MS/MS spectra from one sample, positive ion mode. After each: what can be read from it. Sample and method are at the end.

{"id": "S1", "selectedIonMz": 445.2332, "chargeState": "1+", "mz": [70.0655,72.0810,83.0866,86.0965,137.0595,173.1288,179.0708,201.1232,250.1438,256.7150,267.1708,403.1743], "intensity": [7.27,51.56,5.84,43.70,45.36,12.08,10.33,10.17,100.00,6.04,63.62,5.91], "ann": ["C4H8N+","C4H10N+","","C5H12N+","C8H9O2+","C8H17N2O2+","C10H11O3+","C9H17N2O3+","C14H20NO3+","","C14H23N2O3+",""]}
-> Tentatively JBIR-94, COc1cc(CCC(=O)NCCCCNC(=O)CCc2ccc(O)c(OC)c2)ccc1O (C24H32N2O6, [M+H]+). Elutes at 204 s.
Ranked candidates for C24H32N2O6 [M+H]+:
JBIR-94, COc1cc(CCC(=O)NCCCCNC(=O)CCc2ccc(O)c(OC)c2)ccc1O 0.67
other 0.33

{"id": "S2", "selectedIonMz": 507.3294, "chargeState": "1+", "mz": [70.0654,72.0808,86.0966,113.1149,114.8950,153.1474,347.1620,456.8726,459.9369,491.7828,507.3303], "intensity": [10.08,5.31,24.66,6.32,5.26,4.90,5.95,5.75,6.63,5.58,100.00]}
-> By mass alone: 86.0966 C5H12N+, 72.0808 C4H10N+, 70.0654 C4H8N+. Often a marker: 86.0966 (leucine or isoleucine immonium), 70.0654 (proline immonium); isomers are possible. Elutes at 204 s.

{"id": "S3", "selectedIonMz": 392.2549, "chargeState": "1+", "mz": [86.0966,120.0807,166.0170,199.1805,233.1647,279.1710,288.6919], "intensity": [100.00,63.18,6.24,13.78,10.39,15.60,7.30], "ann": ["C5H12N+","C8H10N+","","C11H23N2O+","C14H21N2O+","C15H23N2O3+",""]}
-> Tentatively Leu-Leu-Phe, CC(C)CC(N)C(=O)NC(CC(C)C)C(=O)NC(Cc1ccccc1)C(=O)O or a related isomer (C21H33N3O4, [M+H]+). Likely class: Polypeptides. Elutes at 202 s.
Ranked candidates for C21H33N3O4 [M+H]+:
Leu-Leu-Phe, CC(C)CC(N)C(=O)NC(CC(C)C)C(=O)NC(Cc1ccccc1)C(=O)O 0.21
Ile-Leu-Phe, CCC(C)C(N)C(=O)NC(CC(C)C)C(=O)NC(Cc1ccccc1)C(=O)O 0.05
Leu-Ile-Phe, CCC(C)C(NC(=O)C(N)CC(C)C)C(=O)NC(Cc1ccccc1)C(=O)O 0.05
Ile-Ile-Phe, CCC(C)C(N)C(=O)NC(C(=O)NC(Cc1ccccc1)C(=O)O)C(C)CC 0.04
other 0.65

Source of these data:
Organism: Rattus
MS platform: Q Exactive
Preparation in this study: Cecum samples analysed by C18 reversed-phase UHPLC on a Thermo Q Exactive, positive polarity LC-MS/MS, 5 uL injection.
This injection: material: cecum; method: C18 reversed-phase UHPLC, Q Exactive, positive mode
Title: SEED - Rat Cecum
